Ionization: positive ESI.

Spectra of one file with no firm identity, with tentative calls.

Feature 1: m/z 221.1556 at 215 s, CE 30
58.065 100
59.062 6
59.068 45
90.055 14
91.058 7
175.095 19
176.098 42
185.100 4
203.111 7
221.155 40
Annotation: Ion formula probably C13H19N2O+. What was isolated is the M+2 isotope of that ion.

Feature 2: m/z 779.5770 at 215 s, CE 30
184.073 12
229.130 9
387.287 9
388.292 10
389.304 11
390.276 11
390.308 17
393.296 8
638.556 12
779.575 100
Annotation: No confident formula. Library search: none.

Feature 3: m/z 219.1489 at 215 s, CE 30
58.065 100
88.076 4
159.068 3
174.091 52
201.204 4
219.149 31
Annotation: [M+H]+ of C13H18N2O; a weak lead is 5-MeO-DMT, COc1ccc2[nH]cc(CCN(C)C)c2c1 or something close to it. Class: Indoles and derivatives. Estimated probability 0.64.
Annotated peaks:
m/z 219.149 precursor
m/z 174.091 C11H12NO+
m/z 88.076 C4H10NO+
m/z 58.065 C3H8N+
Chance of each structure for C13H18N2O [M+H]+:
5-MeO-DMT, COc1ccc2[nH]cc(CCN(C)C)c2c1: 47%
2-(6-methoxy-1H-indol-3-yl)-N,N-dimethylethanamine, COc1ccc2c(CCN(C)C)c[nH]c2c1: 5%
2-(6-methoxyindolizin-3-yl)-N,N-dimethylethanamine, COc1ccc2ccc(CCN(C)C)n2c1: 5%
none of these: 43%

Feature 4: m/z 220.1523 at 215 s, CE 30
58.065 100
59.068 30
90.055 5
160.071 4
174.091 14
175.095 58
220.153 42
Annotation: [M+H]+ of C13H18N2O; a weak lead is 5-MeO-DMT, COc1ccc2[nH]cc(CCN(C)C)c2c1 or something close to it. What was isolated is the M+1 isotope of that ion. Estimated probability 0.60.

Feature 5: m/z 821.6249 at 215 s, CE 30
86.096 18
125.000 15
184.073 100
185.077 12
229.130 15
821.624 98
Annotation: Likely the lipid PC O-40:6 (C48H86NO7P, [M+H]+). What was isolated is the M+1 isotope of that ion. Estimated probability 0.84.

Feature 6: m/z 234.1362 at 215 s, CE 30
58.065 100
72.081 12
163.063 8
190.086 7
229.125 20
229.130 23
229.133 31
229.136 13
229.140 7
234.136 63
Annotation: Fragments with one fitting formula: 72.081 C4H10N+, 58.065 C3H8N+. No confident formula. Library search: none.

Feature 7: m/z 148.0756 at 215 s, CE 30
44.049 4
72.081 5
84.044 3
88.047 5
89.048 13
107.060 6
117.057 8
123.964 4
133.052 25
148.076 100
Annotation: [M+H]+ of C9H9NO; a weak lead is 5-Methoxyindole, COc1ccc2[nH]ccc2c1 or something close to it. Estimated probability 0.55.
Annotated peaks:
m/z 148.076 precursor
m/z 133.052 C8H7NO+•
m/z 117.057 C8H7N+•
m/z 84.044 C4H6NO+
m/z 44.049 C2H6N+
Chance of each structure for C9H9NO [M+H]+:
5-Methoxyindole, COc1ccc2[nH]ccc2c1: 11%
6-methoxy-1H-indole, COc1ccc2cc[nH]c2c1: 6%
none of these: 83%

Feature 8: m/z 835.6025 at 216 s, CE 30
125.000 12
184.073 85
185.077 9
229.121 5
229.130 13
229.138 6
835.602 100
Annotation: Likely the lipid PC 40:6 (C48H84NO8P, [M+H]+). What was isolated is the M+1 isotope of that ion. Estimated probability 0.90.
